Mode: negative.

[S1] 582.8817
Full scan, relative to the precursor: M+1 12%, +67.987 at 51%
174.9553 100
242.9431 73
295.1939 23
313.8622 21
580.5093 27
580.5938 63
Reads as inorganic or metal-containing ion. Confidence 0.80. Retention time: 12.3 min. CE 25.

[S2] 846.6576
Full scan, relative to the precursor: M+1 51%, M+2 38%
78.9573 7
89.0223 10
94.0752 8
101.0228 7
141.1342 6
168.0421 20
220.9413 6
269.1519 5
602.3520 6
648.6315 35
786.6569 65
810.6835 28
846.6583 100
Best ion formula, uncertain: C48H93ClNO8-. Retention time: 12.3 min. CE 25.

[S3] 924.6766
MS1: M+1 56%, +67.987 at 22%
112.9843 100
Composition C50H93F3NO10-; not identified further. This ion alone may not settle the call. Retention time: 12.3 min. CE 25.

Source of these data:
MS platform: Thermo Q Exactive Orbitrap
Study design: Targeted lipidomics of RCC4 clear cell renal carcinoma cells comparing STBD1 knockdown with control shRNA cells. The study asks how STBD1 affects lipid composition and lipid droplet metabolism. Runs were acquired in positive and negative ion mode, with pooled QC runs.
Method: negative ion mode
Run type: pooled QC
Run details: chromatography: Reversed phase; ACQUITY UPLC CSH C18 (150 x 2.1mm,1.7um); sample source: Renal cancer cells (RCC4) Factor Value[Ion
Study: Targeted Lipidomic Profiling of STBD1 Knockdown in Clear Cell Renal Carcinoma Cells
